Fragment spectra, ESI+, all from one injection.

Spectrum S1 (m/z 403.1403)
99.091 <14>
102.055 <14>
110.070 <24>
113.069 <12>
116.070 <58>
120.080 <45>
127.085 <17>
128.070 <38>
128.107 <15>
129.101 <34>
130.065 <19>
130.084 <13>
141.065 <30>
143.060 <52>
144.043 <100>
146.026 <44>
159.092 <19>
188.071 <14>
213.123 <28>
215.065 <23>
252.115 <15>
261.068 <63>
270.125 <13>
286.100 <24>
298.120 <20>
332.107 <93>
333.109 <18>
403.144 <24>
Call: Tentative formulas, best first: C19H23N4O4S+ (100% of fragment height). By mass alone: 116.070 C5H10NO2+, 102.055 C4H8NO2+, 99.091 C5H11N2+. Observed at 5.4 min.

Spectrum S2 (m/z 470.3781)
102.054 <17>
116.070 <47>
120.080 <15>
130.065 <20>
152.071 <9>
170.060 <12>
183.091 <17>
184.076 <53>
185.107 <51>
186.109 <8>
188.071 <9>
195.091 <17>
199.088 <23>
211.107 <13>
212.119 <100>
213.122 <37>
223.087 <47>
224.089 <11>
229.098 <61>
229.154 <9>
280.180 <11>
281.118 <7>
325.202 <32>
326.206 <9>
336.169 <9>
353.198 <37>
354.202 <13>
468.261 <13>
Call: By mass alone: 116.070 C5H10NO2+, 102.054 C4H8NO2+. Observed at 5.4 min.

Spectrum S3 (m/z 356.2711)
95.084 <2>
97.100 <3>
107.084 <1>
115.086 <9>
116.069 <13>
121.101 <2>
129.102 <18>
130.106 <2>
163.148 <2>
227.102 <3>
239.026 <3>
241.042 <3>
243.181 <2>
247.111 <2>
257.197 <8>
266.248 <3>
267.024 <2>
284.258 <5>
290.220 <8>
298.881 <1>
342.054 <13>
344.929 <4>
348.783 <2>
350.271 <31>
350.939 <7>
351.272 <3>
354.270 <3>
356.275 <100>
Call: By mass alone: 163.148 C12H19+, 116.069 C5H10NO2+, 115.086 C5H11N2O+, 97.100 C7H13+. Observed at 5.4 min.

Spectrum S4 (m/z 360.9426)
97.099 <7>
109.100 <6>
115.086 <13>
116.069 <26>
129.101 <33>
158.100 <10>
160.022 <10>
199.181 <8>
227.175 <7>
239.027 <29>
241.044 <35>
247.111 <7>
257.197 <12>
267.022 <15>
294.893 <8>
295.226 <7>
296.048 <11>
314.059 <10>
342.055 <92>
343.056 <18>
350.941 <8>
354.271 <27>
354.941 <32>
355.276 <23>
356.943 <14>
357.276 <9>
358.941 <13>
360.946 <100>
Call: By mass alone: 116.069 C5H10NO2+, 115.086 C5H11N2O+, 97.099 C7H13+. Observed at 5.4 min.

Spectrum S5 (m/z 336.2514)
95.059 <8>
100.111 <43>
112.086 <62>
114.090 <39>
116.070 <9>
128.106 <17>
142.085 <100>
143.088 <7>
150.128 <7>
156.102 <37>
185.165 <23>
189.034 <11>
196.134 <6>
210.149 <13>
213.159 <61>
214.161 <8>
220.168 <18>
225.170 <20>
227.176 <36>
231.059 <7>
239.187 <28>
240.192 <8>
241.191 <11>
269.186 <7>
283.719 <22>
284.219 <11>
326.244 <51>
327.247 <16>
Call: Ion C20H34NO3+, likely [M+H]+ of C20H33NO3; structure open. Observed at 5.4 min.
Possible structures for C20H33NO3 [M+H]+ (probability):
Oxeladin, CCN(CC)CCOCCOC(=O)C(CC)(CC)c1ccccc1 0.25
CCCCCCCCCCCNC(Cc1ccc(O)cc1)C(=O)O 0.06
not listed 0.69
Peak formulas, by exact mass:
284.219: C16H30NO3+ (loss of C4H4)
269.186: C19H25O+ (loss of CH9NO2)
241.191: C18H25+ (loss of C2H9NO3)
227.176: C17H23+ (loss of C3H11NO3)
220.168: C14H22NO+ (loss of C6H12O2)
210.149: C12H20NO2+ (loss of C8H14O)
196.134: C11H18NO2+ (loss of C9H16O)
156.102: C8H14NO2+ (loss of C12H20O)
150.128: C10H16N+ (loss of C10H18O3)
142.085: C7H12NO2+ (loss of C13H22O)
128.106: C7H14NO+
116.070: C5H10NO2+
114.090: C6H12NO+
100.111: C6H14N+

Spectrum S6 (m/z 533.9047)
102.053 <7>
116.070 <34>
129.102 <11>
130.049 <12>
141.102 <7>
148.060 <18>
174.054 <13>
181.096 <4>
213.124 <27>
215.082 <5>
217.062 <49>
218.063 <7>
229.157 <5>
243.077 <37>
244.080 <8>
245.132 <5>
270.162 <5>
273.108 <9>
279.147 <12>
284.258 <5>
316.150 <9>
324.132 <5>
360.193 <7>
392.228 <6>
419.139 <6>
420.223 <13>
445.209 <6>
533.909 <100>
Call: By mass alone: 116.070 C5H10NO2+, 102.053 C4H8NO2+. Observed at 5.4 min.

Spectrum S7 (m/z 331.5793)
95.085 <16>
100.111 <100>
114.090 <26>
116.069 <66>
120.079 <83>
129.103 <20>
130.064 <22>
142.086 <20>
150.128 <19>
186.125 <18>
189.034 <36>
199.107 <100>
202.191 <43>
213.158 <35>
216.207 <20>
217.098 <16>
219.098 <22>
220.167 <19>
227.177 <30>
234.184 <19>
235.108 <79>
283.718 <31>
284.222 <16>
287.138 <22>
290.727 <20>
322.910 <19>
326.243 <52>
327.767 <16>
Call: By mass alone: 116.069 C5H10NO2+, 100.111 C6H14N+. Observed at 5.5 min.

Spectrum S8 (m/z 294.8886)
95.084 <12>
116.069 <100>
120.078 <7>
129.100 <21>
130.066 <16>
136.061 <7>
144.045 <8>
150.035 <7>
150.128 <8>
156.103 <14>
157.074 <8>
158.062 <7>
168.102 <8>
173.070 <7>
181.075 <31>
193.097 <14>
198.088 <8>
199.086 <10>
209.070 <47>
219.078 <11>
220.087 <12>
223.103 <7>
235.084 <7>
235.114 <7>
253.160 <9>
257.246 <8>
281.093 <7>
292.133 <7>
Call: Unassigned. Observed at 5.5 min.

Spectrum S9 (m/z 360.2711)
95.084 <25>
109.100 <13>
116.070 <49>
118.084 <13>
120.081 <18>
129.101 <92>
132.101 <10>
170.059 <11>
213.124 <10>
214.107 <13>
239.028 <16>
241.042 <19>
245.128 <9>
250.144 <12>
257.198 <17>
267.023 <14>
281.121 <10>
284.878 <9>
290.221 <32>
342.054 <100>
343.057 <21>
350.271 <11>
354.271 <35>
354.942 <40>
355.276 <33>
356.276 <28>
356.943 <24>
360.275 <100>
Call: By mass alone: 118.084 C5H12NO2+, 116.070 C5H10NO2+. Observed at 5.5 min.

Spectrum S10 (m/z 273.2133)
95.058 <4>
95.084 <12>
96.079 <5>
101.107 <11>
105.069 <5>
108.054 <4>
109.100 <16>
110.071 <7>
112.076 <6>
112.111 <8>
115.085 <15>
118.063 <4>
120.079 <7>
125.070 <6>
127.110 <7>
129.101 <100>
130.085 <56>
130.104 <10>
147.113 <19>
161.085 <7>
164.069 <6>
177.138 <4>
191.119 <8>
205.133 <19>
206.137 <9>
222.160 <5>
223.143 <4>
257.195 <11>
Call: Tentative formulas, best first: C14H29N2O3+ (75% of fragment height). By mass alone: 115.085 C5H11N2O+, 112.111 C7H14N+, 101.107 C5H13N2+. Observed at 5.5 min.

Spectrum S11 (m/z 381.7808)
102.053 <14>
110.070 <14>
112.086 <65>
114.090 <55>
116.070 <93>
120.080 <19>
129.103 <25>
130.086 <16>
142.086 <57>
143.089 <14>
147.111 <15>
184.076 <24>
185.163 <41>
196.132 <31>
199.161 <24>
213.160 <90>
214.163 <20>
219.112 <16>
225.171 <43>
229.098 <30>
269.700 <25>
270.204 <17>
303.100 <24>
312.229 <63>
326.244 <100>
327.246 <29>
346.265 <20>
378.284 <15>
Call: By mass alone: 116.070 C5H10NO2+, 102.053 C4H8NO2+. Observed at 5.5 min.

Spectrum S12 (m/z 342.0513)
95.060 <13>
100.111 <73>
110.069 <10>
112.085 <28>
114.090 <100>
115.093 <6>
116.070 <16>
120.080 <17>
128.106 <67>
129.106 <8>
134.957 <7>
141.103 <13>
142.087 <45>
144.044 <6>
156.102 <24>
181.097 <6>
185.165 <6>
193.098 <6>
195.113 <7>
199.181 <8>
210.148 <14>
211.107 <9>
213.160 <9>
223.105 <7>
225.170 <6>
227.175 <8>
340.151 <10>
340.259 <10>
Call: Ion formula probably C16H12N3O4S+. A better scan would help confirm this. Observed at 5.5 min.

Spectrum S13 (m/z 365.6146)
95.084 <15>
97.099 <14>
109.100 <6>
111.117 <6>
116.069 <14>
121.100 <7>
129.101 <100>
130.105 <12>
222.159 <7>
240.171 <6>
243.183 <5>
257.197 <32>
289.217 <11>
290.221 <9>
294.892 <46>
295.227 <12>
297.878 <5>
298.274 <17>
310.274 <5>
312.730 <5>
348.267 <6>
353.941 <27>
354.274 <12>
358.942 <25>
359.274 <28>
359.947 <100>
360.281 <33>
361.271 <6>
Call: By mass alone: 116.069 C5H10NO2+, 111.117 C8H15+, 97.099 C7H13+. Observed at 5.6 min.

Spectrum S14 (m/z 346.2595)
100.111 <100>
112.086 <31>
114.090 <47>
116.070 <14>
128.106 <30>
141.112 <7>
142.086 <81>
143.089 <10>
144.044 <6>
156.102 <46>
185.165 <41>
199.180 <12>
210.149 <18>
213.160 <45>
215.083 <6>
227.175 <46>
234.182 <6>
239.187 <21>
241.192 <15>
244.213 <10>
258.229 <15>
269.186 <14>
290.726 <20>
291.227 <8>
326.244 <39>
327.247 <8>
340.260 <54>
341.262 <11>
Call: By mass alone: 116.070 C5H10NO2+, 100.111 C6H14N+. Observed at 5.6 min.

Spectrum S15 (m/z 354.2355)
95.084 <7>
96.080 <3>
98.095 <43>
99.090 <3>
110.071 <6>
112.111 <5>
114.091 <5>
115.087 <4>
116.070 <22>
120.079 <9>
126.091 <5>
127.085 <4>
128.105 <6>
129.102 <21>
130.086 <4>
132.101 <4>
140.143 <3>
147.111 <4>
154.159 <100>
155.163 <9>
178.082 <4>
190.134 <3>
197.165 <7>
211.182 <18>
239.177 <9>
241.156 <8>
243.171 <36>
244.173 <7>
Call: Tentative formulas, best first: C18H32N3O4+ (82% of fragment height). By mass alone: 154.159 C10H20N+, 116.070 C5H10NO2+, 112.111 C7H14N+, 98.095 C6H12N+. Observed at 5.6 min.

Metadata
Organism or sample type: Photorhabdus or Xenorhabdus
MS platform: impact
Preparation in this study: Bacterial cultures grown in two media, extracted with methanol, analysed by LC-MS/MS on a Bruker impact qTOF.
Study design: A screen of 114 Photorhabdus and Xenorhabdus strains from Thailand, each extracted with methanol after growth in two different media. The aim is to profile the secondary metabolites of the strains.
Material: bacterial culture extract
Extract: methanol
Method: Bruker impact qTOF LC-MS/MS
Data set: PhotoXeno Thai screen
Accession: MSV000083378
